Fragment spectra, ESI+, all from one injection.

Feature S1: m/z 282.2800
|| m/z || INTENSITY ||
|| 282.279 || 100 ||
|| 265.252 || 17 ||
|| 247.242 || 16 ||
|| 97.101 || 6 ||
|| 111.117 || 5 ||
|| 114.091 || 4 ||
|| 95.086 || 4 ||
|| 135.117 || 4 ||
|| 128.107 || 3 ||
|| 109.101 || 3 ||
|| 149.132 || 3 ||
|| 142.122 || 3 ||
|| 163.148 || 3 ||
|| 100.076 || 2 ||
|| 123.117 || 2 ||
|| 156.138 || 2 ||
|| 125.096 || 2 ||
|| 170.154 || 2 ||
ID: A weak lead: FA 18:1 amide, C18H35NO, [M+H]+. Estimated probability 0.61. Elutes at 26.7 min.
Peak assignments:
95.086: C7H11+
97.101: C7H13+
100.076: C5H10NO+
109.101: C8H13+
111.117: C8H15+
114.091: C6H12NO+
123.117: C9H15+
125.096: C8H13O+
128.107: C7H14NO+
135.117: C10H15+
142.122: C8H16NO+
149.132: C11H17+
156.138: C9H18NO+
170.154: C10H20NO+
247.242: C18H31+ (loss of H2O + NH3)
265.252: C18H33O+ (loss of NH3)
282.279: C18H36NO+ precursor

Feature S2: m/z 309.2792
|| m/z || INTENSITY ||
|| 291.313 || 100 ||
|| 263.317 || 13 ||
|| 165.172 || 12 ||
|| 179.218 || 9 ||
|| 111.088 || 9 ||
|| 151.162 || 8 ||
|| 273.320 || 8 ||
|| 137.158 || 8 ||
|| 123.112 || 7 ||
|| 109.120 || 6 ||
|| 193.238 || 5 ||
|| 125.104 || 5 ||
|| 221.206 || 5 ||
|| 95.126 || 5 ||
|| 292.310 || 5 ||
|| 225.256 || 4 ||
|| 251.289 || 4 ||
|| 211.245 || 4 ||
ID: Best ion formula, uncertain: C20H37O2+. Some main peaks are unassigned, so the spectrum may be mixed. Elutes at 27.0 min.

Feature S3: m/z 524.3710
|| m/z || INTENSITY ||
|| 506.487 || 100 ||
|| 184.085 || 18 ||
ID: The ion is C26H55NO7P+. Some main peaks are unassigned, so the spectrum may be mixed. Elutes at 25.2 min.

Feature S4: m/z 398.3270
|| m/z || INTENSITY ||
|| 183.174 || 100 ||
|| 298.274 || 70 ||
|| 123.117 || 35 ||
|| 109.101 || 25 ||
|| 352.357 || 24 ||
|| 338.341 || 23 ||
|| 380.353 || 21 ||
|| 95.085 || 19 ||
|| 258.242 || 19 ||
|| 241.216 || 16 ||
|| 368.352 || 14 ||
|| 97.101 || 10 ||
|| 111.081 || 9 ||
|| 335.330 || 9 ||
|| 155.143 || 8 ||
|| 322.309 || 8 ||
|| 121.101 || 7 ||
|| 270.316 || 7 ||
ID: Best ion formula, uncertain: C23H44NO4+. Estimated probability 0.78. Elutes at 26.9 min.
Peak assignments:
95.085: C7H11+
97.101: C7H13+
109.101: C8H13+
111.081: C7H11O+
121.101: C9H13+
123.117: C9H15+
155.143: C10H19O+
183.174: C12H23O+
241.216: C15H29O2+
258.242: C15H32NO2+
270.316: C18H40N+
298.274: C18H36NO2+
322.309: C21H40NO+ (loss of C2H4O3)

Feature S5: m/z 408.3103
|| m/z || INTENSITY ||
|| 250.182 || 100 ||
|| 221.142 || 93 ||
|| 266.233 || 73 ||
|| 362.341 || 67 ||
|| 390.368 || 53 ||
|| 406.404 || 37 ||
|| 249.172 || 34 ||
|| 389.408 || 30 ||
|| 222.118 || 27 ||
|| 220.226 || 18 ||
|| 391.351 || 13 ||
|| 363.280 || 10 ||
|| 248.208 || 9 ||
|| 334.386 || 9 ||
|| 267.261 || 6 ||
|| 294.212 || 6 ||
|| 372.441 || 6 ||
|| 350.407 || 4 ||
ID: Best ion formula, uncertain: C24H42NO4+. Elutes at 26.6 min.

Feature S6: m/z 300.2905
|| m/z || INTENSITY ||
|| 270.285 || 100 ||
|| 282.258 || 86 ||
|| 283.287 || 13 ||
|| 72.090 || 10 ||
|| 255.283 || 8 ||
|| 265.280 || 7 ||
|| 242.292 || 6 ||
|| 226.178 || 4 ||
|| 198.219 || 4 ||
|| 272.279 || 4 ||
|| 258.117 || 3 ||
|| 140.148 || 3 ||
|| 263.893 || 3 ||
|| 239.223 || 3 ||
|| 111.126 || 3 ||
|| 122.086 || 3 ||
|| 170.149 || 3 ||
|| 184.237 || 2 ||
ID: Best ion formula, uncertain: C18H38NO2+. Elutes at 26.4 min.

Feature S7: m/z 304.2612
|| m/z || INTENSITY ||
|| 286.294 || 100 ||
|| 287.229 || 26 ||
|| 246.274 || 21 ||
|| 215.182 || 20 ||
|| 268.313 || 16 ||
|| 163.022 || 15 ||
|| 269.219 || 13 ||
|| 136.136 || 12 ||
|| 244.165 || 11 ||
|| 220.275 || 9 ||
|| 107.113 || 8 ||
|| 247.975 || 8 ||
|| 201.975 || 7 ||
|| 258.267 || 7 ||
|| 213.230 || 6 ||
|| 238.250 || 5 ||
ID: The ion is C18H35NNaO+. Another ion of the same compound would help confirm this. Elutes at 25.7 min.

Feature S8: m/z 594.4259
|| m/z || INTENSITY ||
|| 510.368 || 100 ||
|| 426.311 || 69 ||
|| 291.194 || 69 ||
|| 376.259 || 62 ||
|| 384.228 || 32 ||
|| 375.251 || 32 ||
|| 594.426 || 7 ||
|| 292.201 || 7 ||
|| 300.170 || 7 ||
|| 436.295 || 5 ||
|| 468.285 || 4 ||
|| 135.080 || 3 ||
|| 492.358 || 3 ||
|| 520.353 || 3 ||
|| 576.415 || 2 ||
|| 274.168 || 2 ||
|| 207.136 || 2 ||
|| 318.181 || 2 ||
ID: Tentative formulas, best first: C36H56N3O4+ (100% of fragment height). Elutes at 27.1 min.

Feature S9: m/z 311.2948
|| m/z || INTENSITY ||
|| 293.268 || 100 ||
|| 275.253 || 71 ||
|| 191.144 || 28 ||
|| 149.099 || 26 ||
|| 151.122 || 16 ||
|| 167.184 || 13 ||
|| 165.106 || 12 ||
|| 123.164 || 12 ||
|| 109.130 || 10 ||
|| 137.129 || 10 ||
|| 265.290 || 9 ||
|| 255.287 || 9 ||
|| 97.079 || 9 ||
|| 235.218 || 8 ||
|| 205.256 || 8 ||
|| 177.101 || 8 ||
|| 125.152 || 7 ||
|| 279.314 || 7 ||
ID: Best ion formula, uncertain: C20H39O2+. Some main peaks are unassigned, so the spectrum may be mixed. Elutes at 25.8 min.

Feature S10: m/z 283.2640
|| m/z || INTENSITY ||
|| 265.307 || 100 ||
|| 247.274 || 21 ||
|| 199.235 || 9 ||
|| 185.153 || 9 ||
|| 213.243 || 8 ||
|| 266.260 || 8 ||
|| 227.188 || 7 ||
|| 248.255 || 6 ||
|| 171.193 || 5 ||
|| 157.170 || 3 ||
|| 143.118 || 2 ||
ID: The ion is C18H35O2+. This scan alone may not settle the call. Some main peaks are unassigned, so the spectrum may be mixed. Elutes at 26.6 min.

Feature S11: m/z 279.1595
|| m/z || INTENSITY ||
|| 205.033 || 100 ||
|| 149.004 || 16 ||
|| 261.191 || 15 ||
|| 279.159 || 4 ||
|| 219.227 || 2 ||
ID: The ion is C16H23O4+. This scan alone may not settle the call. Some main peaks are unassigned, so the spectrum may be mixed. Elutes at 27.2 min.

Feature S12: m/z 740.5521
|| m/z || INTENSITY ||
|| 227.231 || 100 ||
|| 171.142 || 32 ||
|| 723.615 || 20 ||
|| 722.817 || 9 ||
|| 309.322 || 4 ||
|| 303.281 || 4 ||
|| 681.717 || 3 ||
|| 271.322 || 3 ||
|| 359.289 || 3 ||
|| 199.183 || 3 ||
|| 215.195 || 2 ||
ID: Best ion formula, uncertain: C38H78NO12+. This scan alone may not settle the call. Some main peaks are unassigned, so the spectrum may be mixed. Elutes at 26.1 min.

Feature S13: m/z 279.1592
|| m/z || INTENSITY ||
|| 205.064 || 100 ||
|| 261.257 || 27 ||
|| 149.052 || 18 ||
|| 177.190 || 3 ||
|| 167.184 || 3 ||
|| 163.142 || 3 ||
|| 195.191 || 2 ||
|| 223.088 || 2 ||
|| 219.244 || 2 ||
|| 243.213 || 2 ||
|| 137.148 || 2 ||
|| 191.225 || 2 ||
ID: The ion is C16H23O4+. This scan alone may not settle the call. Some main peaks are unassigned, so the spectrum may be mixed. Elutes at 26.1 min.

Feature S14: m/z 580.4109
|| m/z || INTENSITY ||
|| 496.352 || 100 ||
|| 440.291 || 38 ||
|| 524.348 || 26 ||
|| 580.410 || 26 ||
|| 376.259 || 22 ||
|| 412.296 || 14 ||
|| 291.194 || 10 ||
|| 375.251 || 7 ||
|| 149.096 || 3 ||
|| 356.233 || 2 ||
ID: Best ion formula, uncertain: C35H54N3O4+. Estimated probability 0.61. Elutes at 25.4 min.
Peak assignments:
376.259: C21H34N3O3+
412.296: C25H38N3O2+
440.291: C26H38N3O3+
496.352: C30H46N3O3+ (loss of C5H8O)
524.348: C31H46N3O4+ (loss of C4H8)
580.410: C35H54N3O4+ precursor

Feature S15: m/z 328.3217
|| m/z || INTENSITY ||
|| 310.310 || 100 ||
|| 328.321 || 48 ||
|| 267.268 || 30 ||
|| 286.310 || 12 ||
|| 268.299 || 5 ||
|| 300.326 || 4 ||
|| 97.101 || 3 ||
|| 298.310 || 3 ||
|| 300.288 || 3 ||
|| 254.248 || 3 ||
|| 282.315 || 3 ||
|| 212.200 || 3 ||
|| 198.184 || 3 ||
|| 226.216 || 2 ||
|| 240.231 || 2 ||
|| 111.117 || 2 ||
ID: Tentatively NAE 18:0, CCCCCCCCCCCCCCCCCC(=O)NCCO or a related isomer (C20H41NO2, [M+H]+). Estimated probability 0.57. Elutes at 26.4 min.
Structure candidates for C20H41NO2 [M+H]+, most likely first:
NAE 18:0, CCCCCCCCCCCCCCCCCC(=O)NCCO: 17%
N-(hydroxymethyl)-N-methyloctadecanamide, CCCCCCCCCCCCCCCCCC(=O)N(C)CO: 7%
not listed: 76%
Peak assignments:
267.268: C18H35O+ (loss of C2H7NO)
268.299: C18H38N+ (loss of C2H4O2)
286.310: C18H40NO+ (loss of C2H2O)
300.326: C19H42NO+ (loss of CO)
310.310: C20H40NO+ (loss of H2O)
328.321: C20H42NO2+ precursor

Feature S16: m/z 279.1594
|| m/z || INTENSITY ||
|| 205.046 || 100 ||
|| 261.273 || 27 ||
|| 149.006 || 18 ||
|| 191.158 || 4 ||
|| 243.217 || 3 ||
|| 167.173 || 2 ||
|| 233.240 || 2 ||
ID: The ion is C16H23O4+. This scan alone may not settle the call. Some main peaks are unassigned, so the spectrum may be mixed. Elutes at 25.1 min.

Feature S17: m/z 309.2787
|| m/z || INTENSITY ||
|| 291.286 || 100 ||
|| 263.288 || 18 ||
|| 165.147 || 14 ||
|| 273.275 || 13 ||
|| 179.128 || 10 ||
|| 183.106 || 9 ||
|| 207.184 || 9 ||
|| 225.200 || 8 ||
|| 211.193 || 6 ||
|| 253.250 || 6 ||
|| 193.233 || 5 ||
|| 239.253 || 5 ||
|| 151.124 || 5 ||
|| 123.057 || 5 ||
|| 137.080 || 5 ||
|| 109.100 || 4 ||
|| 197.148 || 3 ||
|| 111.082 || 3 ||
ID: The ion is C20H37O2+. This scan alone may not settle the call. Some main peaks are unassigned, so the spectrum may be mixed. Elutes at 25.8 min.

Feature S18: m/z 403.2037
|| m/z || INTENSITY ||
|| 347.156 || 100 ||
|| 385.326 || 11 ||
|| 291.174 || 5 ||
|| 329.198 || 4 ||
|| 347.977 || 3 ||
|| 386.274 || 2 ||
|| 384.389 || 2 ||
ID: Tentative formulas, best first: C23H32O4P+ (48% of fragment height). Elutes at 26.9 min.

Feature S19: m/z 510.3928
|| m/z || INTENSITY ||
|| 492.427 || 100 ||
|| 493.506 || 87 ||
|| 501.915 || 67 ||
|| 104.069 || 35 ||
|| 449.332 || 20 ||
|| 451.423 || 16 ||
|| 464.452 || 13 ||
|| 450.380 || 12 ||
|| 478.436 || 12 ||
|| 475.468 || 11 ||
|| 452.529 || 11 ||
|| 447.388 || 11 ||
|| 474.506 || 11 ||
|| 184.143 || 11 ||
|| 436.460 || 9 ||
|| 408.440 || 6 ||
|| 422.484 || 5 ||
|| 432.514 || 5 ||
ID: The ion is C26H57NO6P+. This scan alone may not settle the call. Some main peaks are unassigned, so the spectrum may be mixed. Elutes at 26.5 min.

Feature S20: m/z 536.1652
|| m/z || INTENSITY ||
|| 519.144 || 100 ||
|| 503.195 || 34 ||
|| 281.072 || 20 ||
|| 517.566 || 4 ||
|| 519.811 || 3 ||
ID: Likely siloxane background ion. This scan alone may not settle the call. Estimated probability 0.93. Elutes at 27.1 min.

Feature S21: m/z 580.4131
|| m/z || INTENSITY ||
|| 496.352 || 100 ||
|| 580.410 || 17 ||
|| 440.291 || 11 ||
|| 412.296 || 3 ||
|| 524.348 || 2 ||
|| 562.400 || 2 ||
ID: Best ion formula, uncertain: C35H54N3O4+. Estimated probability 0.64. Elutes at 26.5 min.
Peak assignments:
440.291: C26H38N3O3+
496.352: C30H46N3O3+ (loss of C5H8O)
580.410: C35H54N3O4+ precursor

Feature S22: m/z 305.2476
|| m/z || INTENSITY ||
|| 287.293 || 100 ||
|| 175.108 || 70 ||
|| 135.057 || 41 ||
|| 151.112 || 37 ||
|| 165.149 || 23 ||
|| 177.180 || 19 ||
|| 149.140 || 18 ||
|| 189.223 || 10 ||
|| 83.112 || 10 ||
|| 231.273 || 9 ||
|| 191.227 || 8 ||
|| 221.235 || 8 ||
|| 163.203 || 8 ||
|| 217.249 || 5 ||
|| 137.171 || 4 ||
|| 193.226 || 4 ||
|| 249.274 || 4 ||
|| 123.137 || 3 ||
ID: The ion is C20H33O2+. This scan alone may not settle the call. Some main peaks are unassigned, so the spectrum may be mixed. Elutes at 26.8 min.

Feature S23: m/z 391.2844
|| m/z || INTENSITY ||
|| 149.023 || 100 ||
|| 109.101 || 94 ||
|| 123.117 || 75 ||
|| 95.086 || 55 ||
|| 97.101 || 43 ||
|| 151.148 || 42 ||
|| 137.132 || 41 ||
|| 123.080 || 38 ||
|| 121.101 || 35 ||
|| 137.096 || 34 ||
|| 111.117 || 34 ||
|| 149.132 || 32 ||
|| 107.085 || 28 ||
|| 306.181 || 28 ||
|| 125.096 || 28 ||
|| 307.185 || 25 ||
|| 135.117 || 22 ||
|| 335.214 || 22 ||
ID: C24H39O4+; most likely C24H38O4 as [M+H]+. No structure assigned. Estimated probability 0.84. Elutes at 26.0 min.
Peak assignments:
95.086: C7H11+
97.101: C7H13+
107.085: C8H11+
109.101: C8H13+
111.117: C8H15+
121.101: C9H13+
123.080: C8H11O+
123.117: C9H15+
125.096: C8H13O+
135.117: C10H15+
137.096: C9H13O+
137.132: C10H17+
149.023: C8H5O3+
149.132: C11H17+
151.148: C11H19+
306.181: C18H26O4+•

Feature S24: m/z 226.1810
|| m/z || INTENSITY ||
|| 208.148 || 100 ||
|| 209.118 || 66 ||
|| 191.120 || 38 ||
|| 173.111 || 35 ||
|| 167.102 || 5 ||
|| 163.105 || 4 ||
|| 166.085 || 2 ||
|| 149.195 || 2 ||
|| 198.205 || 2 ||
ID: The ion is C13H24NO2+. This scan alone may not settle the call. Some main peaks are unassigned, so the spectrum may be mixed. Elutes at 26.5 min.

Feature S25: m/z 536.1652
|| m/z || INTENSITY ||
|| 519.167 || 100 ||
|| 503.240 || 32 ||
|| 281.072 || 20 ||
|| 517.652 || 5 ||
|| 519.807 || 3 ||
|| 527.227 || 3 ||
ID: Likely siloxane background ion. This scan alone may not settle the call. Estimated probability 0.93. Elutes at 25.8 min.

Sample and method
Species: Homo sapiens
MS platform: LTQ Orbitrap Velos
Preparation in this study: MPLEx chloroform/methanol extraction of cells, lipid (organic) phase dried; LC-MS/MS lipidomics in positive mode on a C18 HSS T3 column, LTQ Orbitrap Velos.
Sample metadata: treatment: icMERS-CoV infection; method: lipidomics LC-MS/MS, HSST3 column, positive mode; time: 36 h; material: primary lung fibroblasts
Study: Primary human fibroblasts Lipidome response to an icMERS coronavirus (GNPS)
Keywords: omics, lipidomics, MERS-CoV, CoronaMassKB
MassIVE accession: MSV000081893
